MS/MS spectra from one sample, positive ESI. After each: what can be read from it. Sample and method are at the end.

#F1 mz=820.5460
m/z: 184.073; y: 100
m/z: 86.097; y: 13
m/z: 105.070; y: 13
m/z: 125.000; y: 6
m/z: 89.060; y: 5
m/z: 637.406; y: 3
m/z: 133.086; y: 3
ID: Probably PC 38:7;O, C46H78NO9P, as [M+H]+. (p = 0.87). RT = 326 s.
Assigned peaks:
- 184.073: C5H15NO4P+
- 125.000: C2H6O4P+
- 105.070: C8H9+
- 86.097: C5H12N+

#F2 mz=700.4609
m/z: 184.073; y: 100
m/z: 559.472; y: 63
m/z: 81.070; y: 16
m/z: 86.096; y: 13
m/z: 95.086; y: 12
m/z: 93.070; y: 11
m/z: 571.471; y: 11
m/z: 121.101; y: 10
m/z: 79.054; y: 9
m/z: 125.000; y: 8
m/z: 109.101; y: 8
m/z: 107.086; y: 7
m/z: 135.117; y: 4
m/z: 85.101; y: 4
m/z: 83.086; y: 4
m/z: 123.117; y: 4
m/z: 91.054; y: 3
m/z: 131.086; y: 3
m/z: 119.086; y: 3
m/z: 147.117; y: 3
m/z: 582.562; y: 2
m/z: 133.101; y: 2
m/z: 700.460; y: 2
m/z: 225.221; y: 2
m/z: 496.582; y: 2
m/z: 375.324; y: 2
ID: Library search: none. No confident formula. Low-mass fragments fit 121.101 C9H13+, 109.101 C8H13+, 107.086 C8H11+, 95.086 C7H11+, 93.070 C7H9+, 86.096 C5H12N+, 81.070 C6H9+, 79.054 C6H7+. RT = 326 s

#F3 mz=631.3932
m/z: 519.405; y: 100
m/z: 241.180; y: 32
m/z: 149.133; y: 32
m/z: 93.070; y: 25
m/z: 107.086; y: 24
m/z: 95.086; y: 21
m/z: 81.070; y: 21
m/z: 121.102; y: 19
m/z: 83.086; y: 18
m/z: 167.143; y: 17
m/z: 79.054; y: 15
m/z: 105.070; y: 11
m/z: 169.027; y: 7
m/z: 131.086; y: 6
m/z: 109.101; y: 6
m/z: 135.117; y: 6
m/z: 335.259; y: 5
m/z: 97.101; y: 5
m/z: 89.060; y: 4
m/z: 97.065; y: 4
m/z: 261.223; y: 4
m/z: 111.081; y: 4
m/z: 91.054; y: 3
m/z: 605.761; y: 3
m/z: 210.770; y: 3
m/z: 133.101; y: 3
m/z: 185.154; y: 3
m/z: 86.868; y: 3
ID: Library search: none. No confident formula. Low-mass fragments fit 167.143 C11H19O+, 149.133 C11H17+, 135.117 C10H15+, 131.086 C10H11+, 121.102 C9H13+, 109.101 C8H13+, 107.086 C8H11+, 105.070 C8H9+, 95.086 C7H11+, 93.070 C7H9+, 83.086 C6H11+, 81.070 C6H9+, 79.054 C6H7+. RT = 332 s

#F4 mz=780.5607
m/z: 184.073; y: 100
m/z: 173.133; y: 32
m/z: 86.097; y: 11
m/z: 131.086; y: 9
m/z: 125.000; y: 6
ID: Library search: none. No confident formula. Low-mass fragments fit 173.133 C13H17+, 131.086 C10H11+, 86.097 C5H12N+. RT = 347 s

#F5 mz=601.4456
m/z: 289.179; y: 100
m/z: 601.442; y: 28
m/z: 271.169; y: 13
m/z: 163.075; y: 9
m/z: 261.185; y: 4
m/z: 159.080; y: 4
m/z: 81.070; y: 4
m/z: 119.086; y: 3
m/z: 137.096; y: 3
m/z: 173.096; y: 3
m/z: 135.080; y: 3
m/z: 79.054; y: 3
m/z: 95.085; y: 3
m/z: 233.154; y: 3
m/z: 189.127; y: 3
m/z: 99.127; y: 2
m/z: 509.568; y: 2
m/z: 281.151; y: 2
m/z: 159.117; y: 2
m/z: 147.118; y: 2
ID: Tentative composition C37H61O6+. Another ion of the same compound would help confirm this. (p = 0.75). RT = 362 s.
Assigned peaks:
- 601.442: C37H61O6+ (precursor)
- 289.179: C18H25O3+
- 271.169: C18H23O2+
- 261.185: C17H25O2+
- 163.075: C10H11O2+
- 159.080: C11H11O+

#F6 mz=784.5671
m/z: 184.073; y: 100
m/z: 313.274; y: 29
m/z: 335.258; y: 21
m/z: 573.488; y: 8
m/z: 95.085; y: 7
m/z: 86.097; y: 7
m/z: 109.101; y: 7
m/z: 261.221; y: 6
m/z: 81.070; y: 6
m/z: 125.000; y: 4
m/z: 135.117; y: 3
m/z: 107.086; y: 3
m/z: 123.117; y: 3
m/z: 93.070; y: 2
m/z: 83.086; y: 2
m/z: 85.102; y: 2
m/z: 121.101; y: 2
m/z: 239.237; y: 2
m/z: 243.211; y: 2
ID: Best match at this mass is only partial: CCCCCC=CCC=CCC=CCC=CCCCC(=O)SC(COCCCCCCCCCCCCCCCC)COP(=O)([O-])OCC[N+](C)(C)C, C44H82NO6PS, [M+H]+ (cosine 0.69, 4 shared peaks). No confident formula. Low-mass fragments fit 109.101 C8H13+, 95.085 C7H11+, 86.097 C5H12N+, 81.070 C6H9+. RT = 389 s

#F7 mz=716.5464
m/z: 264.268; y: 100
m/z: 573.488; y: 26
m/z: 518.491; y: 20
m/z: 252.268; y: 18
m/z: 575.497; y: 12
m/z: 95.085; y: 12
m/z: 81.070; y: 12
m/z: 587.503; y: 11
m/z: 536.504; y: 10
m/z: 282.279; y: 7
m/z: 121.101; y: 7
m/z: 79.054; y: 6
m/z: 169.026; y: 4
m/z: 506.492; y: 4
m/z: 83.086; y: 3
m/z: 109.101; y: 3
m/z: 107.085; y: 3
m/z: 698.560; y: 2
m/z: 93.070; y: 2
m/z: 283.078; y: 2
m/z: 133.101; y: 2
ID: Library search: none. No confident formula. Precursor loses C5H7NO3 to 587.503. Low-mass fragments fit 121.101 C9H13+, 95.085 C7H11+, 81.070 C6H9+, 79.054 C6H7+. RT = 392 s

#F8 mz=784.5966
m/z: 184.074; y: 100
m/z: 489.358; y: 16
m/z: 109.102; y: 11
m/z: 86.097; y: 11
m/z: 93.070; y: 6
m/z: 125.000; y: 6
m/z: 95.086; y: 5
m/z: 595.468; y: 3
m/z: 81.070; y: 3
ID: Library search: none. No confident formula. Low-mass fragments fit 109.102 C8H13+, 95.086 C7H11+, 93.070 C7H9+, 86.097 C5H12N+. RT = 432 s

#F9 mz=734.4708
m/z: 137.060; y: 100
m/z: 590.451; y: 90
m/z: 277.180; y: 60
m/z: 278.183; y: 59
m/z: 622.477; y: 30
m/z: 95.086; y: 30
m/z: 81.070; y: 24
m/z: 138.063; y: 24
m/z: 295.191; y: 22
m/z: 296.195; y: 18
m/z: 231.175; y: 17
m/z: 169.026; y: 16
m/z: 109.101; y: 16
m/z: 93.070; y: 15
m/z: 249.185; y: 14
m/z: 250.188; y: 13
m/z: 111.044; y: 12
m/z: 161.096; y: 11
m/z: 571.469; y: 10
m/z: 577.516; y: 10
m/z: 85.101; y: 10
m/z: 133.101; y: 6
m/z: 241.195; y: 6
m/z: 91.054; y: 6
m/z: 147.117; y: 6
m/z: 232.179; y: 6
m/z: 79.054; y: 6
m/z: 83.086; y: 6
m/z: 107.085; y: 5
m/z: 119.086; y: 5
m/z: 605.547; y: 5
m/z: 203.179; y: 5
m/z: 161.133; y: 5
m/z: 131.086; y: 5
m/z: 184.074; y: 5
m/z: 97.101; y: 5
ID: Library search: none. No confident formula. Low-mass fragments fit 147.117 C11H15+, 133.101 C10H13+, 119.086 C9H11+, 111.044 C6H7O2+, 109.101 C8H13+, 107.085 C8H11+, 95.086 C7H11+, 93.070 C7H9+, 91.054 C7H7+, 85.101 C6H13+, 83.086 C6H11+, 81.070 C6H9+, 79.054 C6H7+. RT = 437 s

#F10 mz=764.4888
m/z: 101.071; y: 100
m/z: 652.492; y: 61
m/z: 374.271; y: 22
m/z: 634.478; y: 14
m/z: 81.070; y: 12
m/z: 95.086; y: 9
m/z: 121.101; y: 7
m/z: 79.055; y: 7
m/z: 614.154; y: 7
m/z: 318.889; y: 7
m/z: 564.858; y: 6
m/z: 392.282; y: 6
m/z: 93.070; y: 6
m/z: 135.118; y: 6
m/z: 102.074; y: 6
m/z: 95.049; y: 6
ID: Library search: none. No confident formula. Low-mass fragments fit 135.118 C10H15+, 121.101 C9H13+, 101.071 C4H9N2O+, 95.086 C7H11+, 93.070 C7H9+, 81.070 C6H9+, 79.055 C6H7+. RT = 451 s

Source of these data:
Sample origin: Cucumis melo and Bacillus subtilis
MS platform: Q Exactive
Preparation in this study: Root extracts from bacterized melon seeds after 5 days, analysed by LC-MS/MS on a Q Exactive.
Strain: FZB42
Time: 5 days
Setting: root position: inicio
Material: seed root
Title: Bacterized roots 3
